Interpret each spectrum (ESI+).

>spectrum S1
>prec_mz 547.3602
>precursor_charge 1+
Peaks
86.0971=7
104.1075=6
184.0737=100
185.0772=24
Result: A weak lead: LPC 20:3, C28H52NO7P, [M+H]+. What was isolated is the M+1 isotope of that ion. RT = 2.6 min

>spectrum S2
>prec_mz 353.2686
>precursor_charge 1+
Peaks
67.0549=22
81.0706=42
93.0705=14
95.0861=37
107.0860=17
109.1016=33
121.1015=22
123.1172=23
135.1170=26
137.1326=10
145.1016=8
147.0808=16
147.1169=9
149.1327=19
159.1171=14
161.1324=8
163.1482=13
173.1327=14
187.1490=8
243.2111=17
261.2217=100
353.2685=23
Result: A weak lead: MG 18:3, C21H36O4, [M+H]+. RT = 3.0 min.
Assigned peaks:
m/z 67.0549 C5H7+
m/z 81.0706 C6H9+
m/z 93.0705 C7H9+
m/z 95.0861 C7H11+
m/z 107.0860 C8H11+
m/z 109.1016 C8H13+
m/z 121.1015 C9H13+
m/z 123.1172 C9H15+
m/z 135.1170 C10H15+
m/z 137.1326 C10H17+
m/z 145.1016 C11H13+
m/z 147.0808 C10H11O+
m/z 147.1169 C11H15+
m/z 149.1327 C11H17+
m/z 159.1171 C12H15+
m/z 161.1324 C12H17+
m/z 163.1482 C12H19+
m/z 173.1327 C13H17+
m/z 187.1490 C14H19+
m/z 243.2111 C18H27+
m/z 261.2217 C18H29O+ (C3H8O3 lost)
m/z 353.2685 C21H37O4+ precursor

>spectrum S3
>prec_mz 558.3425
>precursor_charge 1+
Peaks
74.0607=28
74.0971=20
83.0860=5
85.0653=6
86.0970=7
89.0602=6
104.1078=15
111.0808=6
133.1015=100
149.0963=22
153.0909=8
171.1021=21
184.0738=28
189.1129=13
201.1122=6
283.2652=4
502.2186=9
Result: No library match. Ranked ion formulas (unconfirmed): C32H48NO7+, score 0.81. Under C32H48NO7+: main product ions: 283.2652 C18H35O2+, 201.1122 C10H17O4+, 189.1129 C9H17O4+, 171.1021 C9H15O3+, 153.0909 C9H13O2+, 149.0963 C10H13O+, 133.1015 C10H13+, 111.0808 C7H11O+, 104.1078 C5H14NO+, 86.0970 C5H12N+, 85.0653 C5H9O+, 83.0860 C6H11+, 74.0971 C4H12N+, 74.0607 C3H8NO+. RT = 3.0 min

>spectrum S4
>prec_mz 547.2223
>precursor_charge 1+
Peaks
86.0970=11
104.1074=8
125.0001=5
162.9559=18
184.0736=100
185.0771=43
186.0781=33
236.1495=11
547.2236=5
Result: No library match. Formula: undetermined. Low-mass fragments fit 104.1074 C5H14NO+, 86.0970 C5H12N+. RT = 2.3 min

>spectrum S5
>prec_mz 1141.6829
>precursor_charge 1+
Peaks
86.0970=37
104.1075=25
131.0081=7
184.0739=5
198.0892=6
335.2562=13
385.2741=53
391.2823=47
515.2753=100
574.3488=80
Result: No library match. Formula: undetermined. Low-mass fragments fit 104.1075 C5H14NO+, 86.0970 C5H12N+. Commonly read as 104.1075 (choline), though other structures fit. RT = 2.3 min

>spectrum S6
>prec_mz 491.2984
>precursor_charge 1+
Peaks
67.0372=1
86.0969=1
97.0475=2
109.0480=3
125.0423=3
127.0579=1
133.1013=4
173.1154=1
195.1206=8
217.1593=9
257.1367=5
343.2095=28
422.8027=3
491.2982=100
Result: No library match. Formula: undetermined. Low-mass fragments fit 133.1013 C10H13+, 86.0969 C5H12N+. RT = 3.0 min

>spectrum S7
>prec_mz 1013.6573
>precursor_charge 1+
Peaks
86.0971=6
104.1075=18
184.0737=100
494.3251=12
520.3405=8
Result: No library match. Formula: undetermined. Low-mass fragments fit 104.1075 C5H14NO+, 86.0971 C5H12N+. Commonly read as 104.1075 (choline), though other structures fit. RT = 2.5 min

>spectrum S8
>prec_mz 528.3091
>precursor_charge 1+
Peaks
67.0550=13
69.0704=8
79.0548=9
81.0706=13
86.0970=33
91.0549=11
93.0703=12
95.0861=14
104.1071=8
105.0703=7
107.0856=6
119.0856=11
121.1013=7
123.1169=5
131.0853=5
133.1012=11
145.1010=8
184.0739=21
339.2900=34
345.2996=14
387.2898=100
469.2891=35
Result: Ion formula probably C27H47NO7P+. RT = 3.0 min.
Assigned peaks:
m/z 67.0550 C5H7+
m/z 69.0704 C5H9+
m/z 79.0548 C6H7+
m/z 81.0706 C6H9+
m/z 86.0970 C5H12N+
m/z 91.0549 C7H7+
m/z 93.0703 C7H9+
m/z 95.0861 C7H11+
m/z 104.1071 C5H14NO+
m/z 105.0703 C8H9+
m/z 107.0856 C8H11+
m/z 119.0856 C9H11+
m/z 121.1013 C9H13+
m/z 123.1169 C9H15+
m/z 131.0853 C10H11+
m/z 133.1012 C10H13+
m/z 145.1010 C11H13+
m/z 184.0739 C5H15NO4P+
m/z 339.2900 C21H39O3+
m/z 387.2898 C25H39O3+

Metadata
Source: Danio rerio
Mass spectrometer: Thermo Q Exactive HF-X Orbitrap
Time: 4 weeks
Method: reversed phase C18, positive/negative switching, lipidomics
Material: muscle
Genotype: tango2 mutant
This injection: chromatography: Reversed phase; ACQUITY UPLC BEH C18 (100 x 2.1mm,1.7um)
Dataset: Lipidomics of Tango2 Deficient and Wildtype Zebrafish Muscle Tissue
